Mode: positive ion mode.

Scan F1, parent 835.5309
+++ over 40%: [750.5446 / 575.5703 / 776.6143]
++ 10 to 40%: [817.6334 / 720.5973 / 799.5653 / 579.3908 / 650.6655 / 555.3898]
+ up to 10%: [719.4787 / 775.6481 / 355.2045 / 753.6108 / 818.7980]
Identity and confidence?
Best ion formula, uncertain: C43H80O13P+. A better scan would help confirm this. It comes off at 15.1 min.

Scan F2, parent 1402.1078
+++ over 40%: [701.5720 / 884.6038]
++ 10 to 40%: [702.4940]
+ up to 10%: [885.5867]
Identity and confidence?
Ion formula C78H155N4O12P2+; adduct and structure open. This ion alone may not settle the call. Much of the strong signal is not assigned to this ion. It comes off at 16.1 min.

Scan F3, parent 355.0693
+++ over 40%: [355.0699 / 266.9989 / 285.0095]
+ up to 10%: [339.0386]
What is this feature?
Reads as siloxane background ion. It comes off at 13.6 min.

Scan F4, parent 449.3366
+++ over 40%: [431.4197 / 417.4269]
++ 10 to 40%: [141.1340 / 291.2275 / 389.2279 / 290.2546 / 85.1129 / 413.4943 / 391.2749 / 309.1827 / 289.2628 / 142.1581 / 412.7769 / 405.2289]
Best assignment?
Best ion formula, uncertain: C26H45N2O4+. A better scan would help confirm this. Much of the strong signal is not assigned to this ion. It comes off at 13.9 min.

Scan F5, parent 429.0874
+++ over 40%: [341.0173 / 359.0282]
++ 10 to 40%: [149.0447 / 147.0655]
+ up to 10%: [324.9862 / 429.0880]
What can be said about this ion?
Reads as siloxane background ion. It comes off at 16.2 min.

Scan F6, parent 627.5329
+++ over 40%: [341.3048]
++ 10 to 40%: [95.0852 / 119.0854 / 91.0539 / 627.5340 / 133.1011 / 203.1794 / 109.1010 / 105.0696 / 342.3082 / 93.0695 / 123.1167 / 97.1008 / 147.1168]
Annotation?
Best ion formula, uncertain: C41H71O4+. It comes off at 16.7 min.
Annotated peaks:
  91.0539 C7H7+
  93.0695 C7H9+
  95.0852 C7H11+
  97.1008 C7H13+
  105.0696 C8H9+
  109.1010 C8H13+
  119.0854 C9H11+
  123.1167 C9H15+
  133.1011 C10H13+
  147.1168 C11H15+
  203.1794 C15H23+
  341.3048 C21H41O3+
  627.5340 C41H71O4+ precursor

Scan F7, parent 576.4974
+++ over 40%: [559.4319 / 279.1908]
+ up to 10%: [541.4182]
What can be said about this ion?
Best ion formula, uncertain: C36H66NO4+. A better scan would help confirm this. Much of the strong signal is not assigned to this ion. It comes off at 12.1 min.

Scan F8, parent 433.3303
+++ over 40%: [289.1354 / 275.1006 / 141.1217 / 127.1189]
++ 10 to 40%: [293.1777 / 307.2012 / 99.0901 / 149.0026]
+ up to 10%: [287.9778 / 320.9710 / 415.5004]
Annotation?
Best ion formula, uncertain: C27H45O4+. A better scan would help confirm this. Much of the strong signal is not assigned to this ion. It comes off at 14.4 min.

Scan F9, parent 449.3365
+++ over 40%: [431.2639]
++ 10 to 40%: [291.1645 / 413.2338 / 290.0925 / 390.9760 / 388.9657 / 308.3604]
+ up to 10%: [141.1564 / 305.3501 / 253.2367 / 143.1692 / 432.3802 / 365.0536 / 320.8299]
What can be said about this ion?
Best ion formula, uncertain: C26H45N2O4+. A better scan would help confirm this. Much of the strong signal is not assigned to this ion. It comes off at 13.4 min.

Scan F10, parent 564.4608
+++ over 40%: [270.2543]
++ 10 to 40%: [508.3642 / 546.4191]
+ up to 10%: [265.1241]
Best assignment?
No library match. Formula candidates: C34H62NO5+ (45% of fragment height). It comes off at 13.8 min.

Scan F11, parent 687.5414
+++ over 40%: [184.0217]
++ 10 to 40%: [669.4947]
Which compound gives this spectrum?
Ion formula C38H76N2O6P+; adduct and structure open. A better scan would help confirm this. Much of the strong signal is not assigned to this ion. It comes off at 15.1 min.

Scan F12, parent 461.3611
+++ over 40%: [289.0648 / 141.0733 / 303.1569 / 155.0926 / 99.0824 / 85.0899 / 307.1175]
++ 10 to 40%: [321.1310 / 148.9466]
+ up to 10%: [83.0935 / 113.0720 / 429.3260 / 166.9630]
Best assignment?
Ion formula C29H49O4+; adduct and structure open. A better scan would help confirm this. Much of the strong signal is not assigned to this ion. It comes off at 16.1 min.

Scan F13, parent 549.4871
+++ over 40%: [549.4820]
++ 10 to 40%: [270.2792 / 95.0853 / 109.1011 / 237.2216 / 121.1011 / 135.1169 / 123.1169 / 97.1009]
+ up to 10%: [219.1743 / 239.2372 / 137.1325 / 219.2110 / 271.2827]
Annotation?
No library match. No confident formula. Fragments with one fitting formula: 137.1325 C10H17+, 135.1169 C10H15+, 123.1169 C9H15+, 121.1011 C9H13+, 109.1011 C8H13+, 97.1009 C7H13+, 95.0853 C7H11+. It comes off at 14.5 min.

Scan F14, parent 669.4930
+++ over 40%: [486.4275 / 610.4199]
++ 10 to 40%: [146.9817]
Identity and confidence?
A weak lead: SM 30:1;O2, C35H71N2O6P, [M+Na]+. It comes off at 13.4 min.
Annotated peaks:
  146.9817 C2H5NaO4P+
  486.4275 C30H57NNaO2+ (loss of C5H14NO4P)
  610.4199 C32H62NNaO6P+ (loss of C3H9N)

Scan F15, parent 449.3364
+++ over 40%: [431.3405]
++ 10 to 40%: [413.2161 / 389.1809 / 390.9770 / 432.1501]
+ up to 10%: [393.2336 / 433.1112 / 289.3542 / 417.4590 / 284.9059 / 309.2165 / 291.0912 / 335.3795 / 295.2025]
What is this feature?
Best ion formula, uncertain: C26H45N2O4+. A better scan would help confirm this. Much of the strong signal is not assigned to this ion. It comes off at 12.6 min.

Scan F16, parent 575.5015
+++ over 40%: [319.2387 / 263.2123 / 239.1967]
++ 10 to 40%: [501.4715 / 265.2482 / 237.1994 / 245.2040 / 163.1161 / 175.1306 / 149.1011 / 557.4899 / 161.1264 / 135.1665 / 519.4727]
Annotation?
Ion formula C37H67O4+; adduct and structure open. A better scan would help confirm this. Much of the strong signal is not assigned to this ion. It comes off at 14.7 min.

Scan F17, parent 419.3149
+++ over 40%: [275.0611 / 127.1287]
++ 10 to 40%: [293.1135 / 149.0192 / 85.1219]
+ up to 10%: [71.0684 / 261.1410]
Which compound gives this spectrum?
Ion formula C26H43O4+; adduct and structure open. A better scan would help confirm this. Much of the strong signal is not assigned to this ion. It comes off at 13.8 min.

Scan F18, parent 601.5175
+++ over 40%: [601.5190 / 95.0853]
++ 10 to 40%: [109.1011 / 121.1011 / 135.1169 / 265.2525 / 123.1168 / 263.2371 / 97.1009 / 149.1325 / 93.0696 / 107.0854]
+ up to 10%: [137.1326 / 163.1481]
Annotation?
Likely formula C39H70O5 ([M+H-H2O]+, ion C39H69O4+). It comes off at 15.2 min.
Annotated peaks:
  93.0696 C7H9+
  95.0853 C7H11+
  97.1009 C7H13+
  107.0854 C8H11+
  109.1011 C8H13+
  121.1011 C9H13+
  123.1168 C9H15+
  135.1169 C10H15+
  137.1326 C10H17+
  149.1325 C11H17+
  163.1481 C12H19+
  263.2371 C18H31O+
  265.2525 C18H33O+
  601.5190 C39H69O4+ precursor

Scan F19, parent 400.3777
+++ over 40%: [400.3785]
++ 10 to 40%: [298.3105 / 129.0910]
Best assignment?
Best ion formula, uncertain: C24H50NO3+. It comes off at 13.9 min.
Annotated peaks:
  129.0910 C7H13O2+
  298.3105 C19H40NO+ (loss of C5H10O2)
  400.3785 C24H50NO3+ precursor

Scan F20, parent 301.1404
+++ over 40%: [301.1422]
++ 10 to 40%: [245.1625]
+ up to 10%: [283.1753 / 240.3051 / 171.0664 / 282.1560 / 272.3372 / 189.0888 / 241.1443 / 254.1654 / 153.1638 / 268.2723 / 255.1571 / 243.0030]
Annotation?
Best ion formula, uncertain: C16H22NaO4+. It comes off at 11.8 min.

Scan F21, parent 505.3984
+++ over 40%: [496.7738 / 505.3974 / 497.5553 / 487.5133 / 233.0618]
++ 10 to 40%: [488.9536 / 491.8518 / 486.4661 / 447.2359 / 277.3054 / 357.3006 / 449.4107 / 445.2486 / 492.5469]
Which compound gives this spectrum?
Reads as siloxane background ion. A better scan would help confirm this. It comes off at 15.8 min.

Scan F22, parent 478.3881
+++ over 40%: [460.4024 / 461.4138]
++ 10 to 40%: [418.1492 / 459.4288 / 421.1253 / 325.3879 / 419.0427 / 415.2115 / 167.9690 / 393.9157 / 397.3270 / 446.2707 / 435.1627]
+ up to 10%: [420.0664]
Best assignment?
Best ion formula, uncertain: C29H52NO4+. Much of the strong signal is not assigned to this ion. It comes off at 11.9 min.

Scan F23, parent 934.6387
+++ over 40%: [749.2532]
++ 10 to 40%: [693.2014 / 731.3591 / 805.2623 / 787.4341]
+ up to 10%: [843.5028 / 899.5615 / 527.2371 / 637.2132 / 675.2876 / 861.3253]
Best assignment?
Best ion formula, uncertain: C56H88NO10+. A better scan would help confirm this. Much of the strong signal is not assigned to this ion. It comes off at 13.1 min.

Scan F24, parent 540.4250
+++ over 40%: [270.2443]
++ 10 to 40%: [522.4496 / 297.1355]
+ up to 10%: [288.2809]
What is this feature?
Best ion formula, uncertain: C31H58NO6+. A better scan would help confirm this. It comes off at 12.4 min.

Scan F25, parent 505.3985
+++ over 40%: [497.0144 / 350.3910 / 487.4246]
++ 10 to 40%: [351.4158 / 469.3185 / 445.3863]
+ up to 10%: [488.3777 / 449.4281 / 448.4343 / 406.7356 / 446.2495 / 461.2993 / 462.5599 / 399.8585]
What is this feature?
Best ion formula, uncertain: C30H53N2O4+. A better scan would help confirm this. It comes off at 14.7 min.

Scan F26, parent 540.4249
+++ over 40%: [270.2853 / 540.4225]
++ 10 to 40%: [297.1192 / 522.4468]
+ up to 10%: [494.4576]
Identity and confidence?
Best ion formula, uncertain: C31H58NO6+. A better scan would help confirm this. Much of the strong signal is not assigned to this ion. It comes off at 12.8 min.

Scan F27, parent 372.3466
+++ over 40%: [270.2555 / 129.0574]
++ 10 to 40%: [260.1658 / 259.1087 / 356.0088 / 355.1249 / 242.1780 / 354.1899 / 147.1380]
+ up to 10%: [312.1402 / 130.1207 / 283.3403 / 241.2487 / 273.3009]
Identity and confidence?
Best ion formula, uncertain: C22H46NO3+. It comes off at 12.0 min.

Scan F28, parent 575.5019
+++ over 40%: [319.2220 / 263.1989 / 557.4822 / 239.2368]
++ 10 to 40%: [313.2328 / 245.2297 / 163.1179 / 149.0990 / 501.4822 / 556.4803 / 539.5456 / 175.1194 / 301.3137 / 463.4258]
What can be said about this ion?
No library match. No confident formula. It comes off at 15.2 min.

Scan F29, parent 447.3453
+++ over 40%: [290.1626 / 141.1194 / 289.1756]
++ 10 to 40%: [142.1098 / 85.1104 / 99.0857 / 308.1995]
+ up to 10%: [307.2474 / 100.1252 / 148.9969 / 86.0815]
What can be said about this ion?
Best ion formula, uncertain: C28H47O4+. A better scan would help confirm this. Much of the strong signal is not assigned to this ion. It comes off at 15.8 min.

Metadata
Species: Homo sapiens
Run details: extract: modified Folch chloroform/methanol; material: plasma; method: LC-MS positive mode, Orbitrap Velos, CSH column
Title: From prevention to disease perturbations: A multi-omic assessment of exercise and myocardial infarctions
